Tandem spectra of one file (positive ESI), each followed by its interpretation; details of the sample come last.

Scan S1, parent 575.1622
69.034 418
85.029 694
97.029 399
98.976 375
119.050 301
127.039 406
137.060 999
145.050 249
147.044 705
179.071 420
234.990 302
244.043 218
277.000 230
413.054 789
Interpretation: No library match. No formula scored well. Small ions: 145.050 C6H9O4+, 127.039 C6H7O3+, 97.029 C5H5O2+, 85.029 C4H5O2+. CE 27.5.

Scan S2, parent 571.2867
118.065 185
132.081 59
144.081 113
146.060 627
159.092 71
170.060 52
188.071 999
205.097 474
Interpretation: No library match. Formula candidates: C27H43N2O11+ 0.64. If right, neutral C27H39NO11, [M+NH4]+. If C27H43N2O11+: fragments: 205.097 C11H13N2O2+, 188.071 C11H10NO2+, 170.060 C11H8NO+, 159.092 C10H11N2+, 146.060 C9H8NO+, 144.081 C10H10N+, 132.081 C9H10N+, 118.065 C8H8N+. CE 27.5.

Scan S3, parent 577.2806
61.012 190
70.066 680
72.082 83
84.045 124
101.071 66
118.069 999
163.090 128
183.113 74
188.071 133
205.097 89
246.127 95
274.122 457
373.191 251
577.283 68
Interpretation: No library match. No formula scored well. Small ions: 101.071 C4H9N2O+, 84.045 C4H6NO+. CE 27.5.

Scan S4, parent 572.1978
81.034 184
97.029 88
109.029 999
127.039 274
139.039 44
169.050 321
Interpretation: [M+NH4]+ of C25H30O14; a weak lead is COC(=O)Oc1cc(C)cc(OC2OC(COC(C)=O)C(OC(C)=O)C(OC(C)=O)C2OC(C)=O)c1C(C)=O or something close to it. Confidence 0.52. CE 27.5.
Peak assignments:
- 169.050 = C8H9O4+
- 139.039 = C7H7O3+
- 127.039 = C6H7O3+
- 109.029 = C6H5O2+
- 97.029 = C5H5O2+
- 81.034 = C5H5O+
Chance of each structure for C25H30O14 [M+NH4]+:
- COc1cc(C=CC(=O)O)cc(OC)c1OC1OC(COC(C)=O)C(OC(C)=O)C(OC(C)=O)C1OC(C)=O 30%
- COC(=O)Oc1cc(C)cc(OC2OC(COC(C)=O)C(OC(C)=O)C(OC(C)=O)C2OC(C)=O)c1C(C)=O 9%
- CC(=O)OCc1cc(OC(C)=O)ccc1OC1OC(COC(C)=O)C(OC(C)=O)C(OC(C)=O)C1OC(C)=O 8%
- COC(=O)COc1cccc(OC2OC(COC(C)=O)C(OC(C)=O)C(OC(C)=O)C2OC(C)=O)c1C(C)=O 4%
- not listed 49%

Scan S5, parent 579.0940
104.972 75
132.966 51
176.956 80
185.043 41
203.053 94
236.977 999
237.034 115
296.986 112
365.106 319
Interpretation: Likely inorganic or metal-containing ion. Confidence 0.80. CE 27.5.

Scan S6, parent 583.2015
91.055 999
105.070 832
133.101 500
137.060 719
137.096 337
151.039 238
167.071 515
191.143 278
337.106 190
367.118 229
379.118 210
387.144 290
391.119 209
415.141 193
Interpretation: Likely O=C(CCc1ccccc1)c1c(O)c(C2OC(CO)C(O)C(O)C2O)c(O)c(C2OC(CO)C(O)C(O)C2O)c1O or a close isomer (C27H34O14, [M+H]+). Confidence 0.82. CE 27.5.
Peak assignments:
- 415.141 = C22H23O8+ (C5H12O6 lost)
- 387.144 = C21H23O7+ (C6H12O7 lost)
- 191.143 = C13H19O+
- 167.071 = C9H11O3+
- 151.039 = C8H7O3+
- 137.096 = C9H13O+
- 137.060 = C8H9O2+
- 133.101 = C10H13+
- 105.070 = C8H9+
- 91.055 = C7H7+
Chance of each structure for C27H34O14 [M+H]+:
- O=C(CCc1ccccc1)c1c(O)c(C2OC(CO)C(O)C(O)C2O)c(O)c(C2OC(CO)C(O)C(O)C2O)c1O 26%
- not listed 74%

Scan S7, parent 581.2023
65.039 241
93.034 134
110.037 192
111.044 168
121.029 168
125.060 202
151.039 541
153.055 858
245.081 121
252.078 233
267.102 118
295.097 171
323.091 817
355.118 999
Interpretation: Tentative composition C31H33O11+. Confidence 0.79. CE 27.5.
Peak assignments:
- 355.118 = C20H19O6+
- 323.091 = C19H15O5+
- 295.097 = C18H15O4+
- 267.102 = C17H15O3+
- 252.078 = C16H12O3+•
- 245.081 = C14H13O4+
- 153.055 = C8H9O3+
- 151.039 = C8H7O3+
- 125.060 = C7H9O2+
- 121.029 = C7H5O2+
- 111.044 = C6H7O2+
- 110.037 = C6H6O2+•
- 93.034 = C6H5O+
- 65.039 = C5H5+

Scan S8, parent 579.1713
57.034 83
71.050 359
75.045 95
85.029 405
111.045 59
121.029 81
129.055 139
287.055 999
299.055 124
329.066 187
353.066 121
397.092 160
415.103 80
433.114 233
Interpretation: Ion C27H31O14+, likely [M+H]+ of C27H30O14; structure open. Confidence 0.99. CE 27.5.
Peak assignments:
- 433.114 = C21H21O10+ (C6H10O4 lost)
- 415.103 = C21H19O9+ (C6H12O5 lost)
- 397.092 = C21H17O8+ (C6H14O6 lost)
- 353.066 = C19H13O7+
- 329.066 = C17H13O7+
- 299.055 = C16H11O6+
- 287.055 = C15H11O6+
- 129.055 = C6H9O3+
- 121.029 = C7H5O2+
- 111.045 = C6H7O2+
- 85.029 = C4H5O2+
- 75.045 = C3H7O2+
- 71.050 = C4H7O+
- 57.034 = C3H5O+
Chance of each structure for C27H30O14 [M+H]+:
- CC1OC(OC2C(Oc3c(-c4ccc(O)cc4)oc4cc(O)cc(O)c4c3=O)OC(C)C(O)C2O)C(O)C(O)C1O 23%
- CC1OC(OC2C(C)OC(Oc3c(-c4ccc(O)cc4)oc4cc(O)cc(O)c4c3=O)C(O)C2O)C(O)C(O)C1O 4%
- CC1OC(OC2C(O)C(C)OC(Oc3c(-c4ccc(O)cc4)oc4cc(O)cc(O)c4c3=O)C2O)C(O)C(O)C1O 4%
- not listed 69%

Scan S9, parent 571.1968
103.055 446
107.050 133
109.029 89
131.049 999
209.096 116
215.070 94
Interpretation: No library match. Formula candidates: C33H31O9+ 0.81. If C33H31O9+: main product ions: 215.070 C13H11O3+, 209.096 C15H13O+, 131.049 C9H7O+, 109.029 C6H5O2+, 107.050 C7H7O+, 103.055 C8H7+. CE 27.5.

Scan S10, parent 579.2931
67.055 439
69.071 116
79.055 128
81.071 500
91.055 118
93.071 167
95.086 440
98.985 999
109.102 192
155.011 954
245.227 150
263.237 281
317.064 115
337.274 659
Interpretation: Tentative composition C27H48O11P+. Confidence 0.81. CE 27.5.
Peak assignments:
- 337.274 = C21H37O3+
- 317.064 = C9H18O10P+
- 263.237 = C18H31O+
- 245.227 = C18H29+
- 155.011 = C3H8O5P+
- 109.102 = C8H13+
- 98.985 = H4O4P+
- 95.086 = C7H11+
- 93.071 = C7H9+
- 91.055 = C7H7+
- 81.071 = C6H9+
- 79.055 = C6H7+
- 69.071 = C5H9+
- 67.055 = C5H7+

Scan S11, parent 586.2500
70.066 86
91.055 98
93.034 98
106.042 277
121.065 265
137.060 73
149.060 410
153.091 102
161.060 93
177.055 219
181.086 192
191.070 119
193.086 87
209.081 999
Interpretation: [M+NH4]+ of C27H36O13; a weak lead is Citrusin B, COc1cc(C(O)C(CO)Oc2c(OC)cc(C=CCO)cc2OC)ccc1OC1OC(CO)C(O)C(O)C1O or something close to it. Confidence 0.52. CE 27.5.
Peak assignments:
- 209.081 = C11H13O4+
- 193.086 = C11H13O3+
- 191.070 = C11H11O3+
- 181.086 = C10H13O3+
- 177.055 = C10H9O3+
- 161.060 = C10H9O2+
- 153.091 = C9H13O2+
- 149.060 = C9H9O2+
- 137.060 = C8H9O2+
- 121.065 = C8H9O+
- 106.042 = C7H6O+•
- 93.034 = C6H5O+
- 91.055 = C7H7+
Chance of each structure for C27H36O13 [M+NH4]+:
- Citrusin B, COc1cc(C(O)C(CO)Oc2c(OC)cc(C=CCO)cc2OC)ccc1OC1OC(CO)C(O)C(O)C1O 29%
- Guaiacylglycerol beta-sinapyl ether 7-O-glucoside, COc1cc(C(OC2OC(CO)C(O)C(O)C2O)C(CO)Oc2c(OC)cc(C=CCO)cc2OC)ccc1O 11%
- COc1cc(C(O)C(CO)Oc2c(OC)cc(C=CCOC3OC(CO)C(O)C(O)C3O)cc2OC)ccc1O 3%
- not listed 57%

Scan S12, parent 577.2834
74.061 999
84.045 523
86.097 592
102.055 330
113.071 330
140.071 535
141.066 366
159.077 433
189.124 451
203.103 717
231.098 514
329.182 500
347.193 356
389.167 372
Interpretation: Tentative composition C23H41N6O11+. Confidence 0.59. CE 27.5.
Peak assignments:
- 389.167 = C15H25N4O8+ (C8H16N2O3 lost)
- 347.193 = C14H27N4O6+
- 329.182 = C13H29O9+
- 231.098 = C9H15N2O5+
- 203.103 = C8H15N2O4+
- 189.124 = C8H17N2O3+
- 159.077 = C6H11N2O3+
- 141.066 = C6H9N2O2+
- 140.071 = C7H10NO2+
- 113.071 = C5H9N2O+
- 102.055 = C4H8NO2+
- 86.097 = C5H12N+
- 84.045 = C4H6NO+
- 74.061 = C3H8NO+

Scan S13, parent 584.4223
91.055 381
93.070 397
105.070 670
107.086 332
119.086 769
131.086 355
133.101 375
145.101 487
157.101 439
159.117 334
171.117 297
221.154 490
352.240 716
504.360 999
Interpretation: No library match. No formula scored well. Small ions: 171.117 C13H15+, 159.117 C12H15+, 157.101 C12H13+, 145.101 C11H13+, 133.101 C10H13+, 131.086 C10H11+, 119.086 C9H11+, 107.086 C8H11+, 105.070 C8H9+, 93.070 C7H9+, 91.055 C7H7+. Commonly read as 91.055 (benzyl or tropylium), though other structures fit. CE 27.5.

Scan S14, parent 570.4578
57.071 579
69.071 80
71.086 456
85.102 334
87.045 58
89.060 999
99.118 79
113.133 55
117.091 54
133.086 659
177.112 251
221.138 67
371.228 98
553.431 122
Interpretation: [M+NH4]+ of C29H60O9; a weak lead is CCCCCCCCCCCCCOCCOCCOCCOCCOCCOCCOCCOCCO or something close to it. Confidence 0.52. CE 27.5.
Peak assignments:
- 371.228 = C16H35O9+ (C13H29N lost)
- 221.138 = C10H21O5+
- 177.112 = C8H17O4+
- 133.086 = C6H13O3+
- 117.091 = C6H13O2+
- 113.133 = C8H17+
- 99.118 = C7H15+
- 89.060 = C4H9O2+
- 87.045 = C4H7O2+
- 85.102 = C6H13+
- 71.086 = C5H11+
- 69.071 = C5H9+
- 57.071 = C4H9+
Chance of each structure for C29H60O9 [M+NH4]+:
- CCCCCCCCCCCCCOCCOCCOCCOCCOCCOCCOCCOCCO 41%
- CC(C)CCCCCCCCCCOCCOCCOCCOCCOCCOCCOCCOCCO 10%
- not listed 49%

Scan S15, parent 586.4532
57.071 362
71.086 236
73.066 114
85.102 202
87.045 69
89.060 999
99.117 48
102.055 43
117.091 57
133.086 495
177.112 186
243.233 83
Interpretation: [M+NH4]+ of C29H60O10; a weak lead is CCCCCCCCCCCOCCOCCOCCOCCOCCOCCOCCOCCOCCO or something close to it. Confidence 0.62. CE 27.5.
Peak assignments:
- 243.233 = C15H31O2+
- 177.112 = C8H17O4+
- 133.086 = C6H13O3+
- 117.091 = C6H13O2+
- 99.117 = C7H15+
- 89.060 = C4H9O2+
- 87.045 = C4H7O2+
- 85.102 = C6H13+
- 73.066 = C4H9O+
- 71.086 = C5H11+
- 57.071 = C4H9+
Chance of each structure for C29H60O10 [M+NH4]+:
- CCCCCCCCCCCOCCOCCOCCOCCOCCOCCOCCOCCOCCO 62%
- not listed 38%

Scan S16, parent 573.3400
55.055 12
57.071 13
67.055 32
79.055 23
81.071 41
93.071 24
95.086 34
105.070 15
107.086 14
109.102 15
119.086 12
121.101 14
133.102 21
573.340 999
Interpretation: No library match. No formula scored well. Small ions: 133.102 C10H13+, 121.101 C9H13+, 119.086 C9H11+, 109.102 C8H13+, 107.086 C8H11+, 105.070 C8H9+, 95.086 C7H11+, 93.071 C7H9+, 79.055 C6H7+. CE 27.5.

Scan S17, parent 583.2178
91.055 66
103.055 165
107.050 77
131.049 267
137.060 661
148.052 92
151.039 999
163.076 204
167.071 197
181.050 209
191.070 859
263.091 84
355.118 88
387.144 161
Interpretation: Ion C31H35O11+, likely [M+H]+ of C31H34O11; structure open. Confidence 0.82. CE 27.5.
Peak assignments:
- 387.144 = C21H23O7+ (C10H12O4 lost)
- 355.118 = C20H19O6+
- 263.091 = C14H15O5+
- 191.070 = C11H11O3+
- 181.050 = C9H9O4+
- 167.071 = C9H11O3+
- 163.076 = C10H11O2+
- 151.039 = C8H7O3+
- 137.060 = C8H9O2+
- 131.049 = C9H7O+
- 107.050 = C7H7O+
- 103.055 = C8H7+
- 91.055 = C7H7+

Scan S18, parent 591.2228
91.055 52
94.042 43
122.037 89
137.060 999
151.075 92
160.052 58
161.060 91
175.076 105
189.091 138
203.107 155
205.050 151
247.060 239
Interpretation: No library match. Formula candidates: C33H35O10+ 0.88. If right, neutral C33H34O10, [M+H]+. If C33H35O10+: main product ions: 247.060 C13H11O5+, 205.050 C11H9O4+, 203.107 C13H15O2+, 189.091 C12H13O2+, 175.076 C11H11O2+, 161.060 C10H9O2+, 151.075 C9H11O2+, 137.060 C8H9O2+, 91.055 C7H7+. CE 27.5.

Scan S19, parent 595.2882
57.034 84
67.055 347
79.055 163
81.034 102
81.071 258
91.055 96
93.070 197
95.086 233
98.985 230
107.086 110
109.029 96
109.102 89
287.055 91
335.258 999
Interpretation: Probably LPI 18:3, C27H47O12P, as [M+H]+. Confidence 0.70. CE 27.5.
Peak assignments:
- 335.258 = C21H35O3+
- 109.102 = C8H13+
- 109.029 = C6H5O2+
- 107.086 = C8H11+
- 98.985 = H4O4P+
- 95.086 = C7H11+
- 93.070 = C7H9+
- 91.055 = C7H7+
- 81.071 = C6H9+
- 81.034 = C5H5O+
- 79.055 = C6H7+
- 67.055 = C5H7+
- 57.034 = C3H5O+

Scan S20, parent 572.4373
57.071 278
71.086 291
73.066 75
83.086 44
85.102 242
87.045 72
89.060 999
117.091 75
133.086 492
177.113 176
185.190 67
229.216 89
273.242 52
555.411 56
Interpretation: [M+NH4]+ of C28H58O10; a weak lead is CCCCCCCCCCOCCOCCOCCOCCOCCOCCOCCOCCOCCO or something close to it. Confidence 0.54. CE 27.5.
Peak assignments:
- 555.411 = C28H59O10+ (NH3 lost)
- 273.242 = C16H33O3+
- 229.216 = C14H29O2+
- 185.190 = C12H25O+
- 177.113 = C8H17O4+
- 133.086 = C6H13O3+
- 117.091 = C6H13O2+
- 89.060 = C4H9O2+
- 87.045 = C4H7O2+
- 85.102 = C6H13+
- 83.086 = C6H11+
- 73.066 = C4H9O+
- 71.086 = C5H11+
- 57.071 = C4H9+
Chance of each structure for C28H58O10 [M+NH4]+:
- CCCCCCCCCCOCCOCCOCCOCCOCCOCCOCCOCCOCCO 54%
- CC(C)CCCCCCCOCCOCCOCCOCCOCCOCCOCCOCCOCCO 4%
- not listed 42%

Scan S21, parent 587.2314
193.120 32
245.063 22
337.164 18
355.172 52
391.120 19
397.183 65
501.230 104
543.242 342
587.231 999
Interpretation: Tentative composition C25H40NaO14+. Confidence 0.83. CE 27.5.
Peak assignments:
- 587.231 = precursor
- 543.242 = C24H40NaO12+ (CO2 lost)
- 501.230 = C22H38NaO11+ (C3H2O3 lost)
- 397.183 = C18H30NaO8+ (C7H10O6 lost)
- 337.164 = C16H26NaO6+
- 193.120 = C10H18NaO2+

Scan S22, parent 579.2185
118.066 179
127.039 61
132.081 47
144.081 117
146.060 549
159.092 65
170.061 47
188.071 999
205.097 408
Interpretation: Tentative composition C27H35N2O12+. Confidence 0.57. CE 27.5.
Peak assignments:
- 205.097 = C11H13N2O2+
- 188.071 = C11H10NO2+
- 170.061 = C11H8NO+
- 159.092 = C10H11N2+
- 146.060 = C9H8NO+
- 144.081 = C10H10N+
- 132.081 = C9H10N+
- 127.039 = C6H7O3+
- 118.066 = C8H8N+

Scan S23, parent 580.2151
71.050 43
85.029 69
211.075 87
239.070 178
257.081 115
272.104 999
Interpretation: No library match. Formula candidates: C29H35NNaO10+ 0.40. Small ions: 85.029 C4H5O2+. CE 27.5.

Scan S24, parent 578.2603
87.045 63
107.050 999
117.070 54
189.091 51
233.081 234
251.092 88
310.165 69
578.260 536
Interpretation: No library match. Formula candidates: C29H40NO11+ 0.79. If C29H40NO11+: fragment formulas: 310.165 C16H24NO5+, 251.092 C13H15O5+, 233.081 C13H13O4+, 189.091 C12H13O2+, 117.070 C9H9+, 107.050 C7H7O+, 87.045 C4H7O2+. CE 27.5.

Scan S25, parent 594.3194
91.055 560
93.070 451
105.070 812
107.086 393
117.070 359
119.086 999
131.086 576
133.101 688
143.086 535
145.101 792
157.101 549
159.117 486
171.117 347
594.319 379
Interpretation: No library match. No formula scored well. Small ions: 171.117 C13H15+, 159.117 C12H15+, 157.101 C12H13+, 145.101 C11H13+, 143.086 C11H11+, 133.101 C10H13+, 131.086 C10H11+, 119.086 C9H11+, 117.070 C9H9+, 107.086 C8H11+, 105.070 C8H9+, 93.070 C7H9+, 91.055 C7H7+. Commonly read as 91.055 (benzyl or tropylium), though other structures fit. CE 27.5.

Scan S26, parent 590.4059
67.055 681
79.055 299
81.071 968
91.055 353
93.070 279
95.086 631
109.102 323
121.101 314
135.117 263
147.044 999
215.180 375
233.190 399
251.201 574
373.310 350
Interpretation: Ion C34H56NO7+, likely [M+NH4]+ of C34H52O7; structure open. Confidence 0.86. CE 27.5.
Peak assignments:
- 373.310 = C25H41O2+
- 251.201 = C16H27O2+
- 233.190 = C16H25O+
- 215.180 = C16H23+
- 147.044 = C9H7O2+
- 135.117 = C10H15+
- 121.101 = C9H13+
- 109.102 = C8H13+
- 95.086 = C7H11+
- 93.070 = C7H9+
- 91.055 = C7H7+
- 81.071 = C6H9+
- 79.055 = C6H7+
- 67.055 = C5H7+

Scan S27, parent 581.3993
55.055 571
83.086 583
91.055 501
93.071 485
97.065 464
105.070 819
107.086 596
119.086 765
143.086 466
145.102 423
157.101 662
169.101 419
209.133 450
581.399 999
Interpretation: Tentative composition C40H53O3+. This spectrum alone may not be enough to confirm it. Confidence 0.73. CE 27.5.
Peak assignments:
- 581.399 = precursor
- 209.133 = C16H17+
- 169.101 = C13H13+
- 157.101 = C12H13+
- 145.102 = C11H13+
- 143.086 = C11H11+
- 119.086 = C9H11+
- 107.086 = C8H11+
- 105.070 = C8H9+
- 97.065 = C6H9O+
- 93.071 = C7H9+
- 91.055 = C7H7+
- 83.086 = C6H11+
- 55.055 = C4H7+

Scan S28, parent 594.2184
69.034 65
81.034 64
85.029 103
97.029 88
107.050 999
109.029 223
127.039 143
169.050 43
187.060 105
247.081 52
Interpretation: Ion C28H36NO13+, likely [M+NH4]+ of C28H32O13; structure open. Confidence 0.89. CE 27.5.
Peak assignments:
- 247.081 = C10H15O7+
- 187.060 = C8H11O5+
- 169.050 = C8H9O4+
- 127.039 = C6H7O3+
- 109.029 = C6H5O2+
- 107.050 = C7H7O+
- 97.029 = C5H5O2+
- 85.029 = C4H5O2+
- 81.034 = C5H5O+
- 69.034 = C4H5O+

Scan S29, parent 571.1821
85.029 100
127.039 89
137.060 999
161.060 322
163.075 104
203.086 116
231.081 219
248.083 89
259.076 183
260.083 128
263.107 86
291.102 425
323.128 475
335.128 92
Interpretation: Tentative composition C29H31O12+. Confidence 0.58. CE 27.5.
Peak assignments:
- 335.128 = C21H19O4+
- 323.128 = C20H19O4+
- 291.102 = C19H15O3+
- 263.107 = C18H15O2+
- 260.083 = C18H12O2+•
- 259.076 = C18H11O2+
- 231.081 = C17H11O+
- 203.086 = C16H11+
- 163.075 = C10H11O2+
- 161.060 = C10H9O2+
- 137.060 = C8H9O2+
- 127.039 = C6H7O3+
- 85.029 = C4H5O2+

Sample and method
Organism listed for the study: Arundina graminifolia
Instrument: Q Exactive
Dataset: Reference metabolome of Arundina graminifolia, several tissues, redundant spectra removed
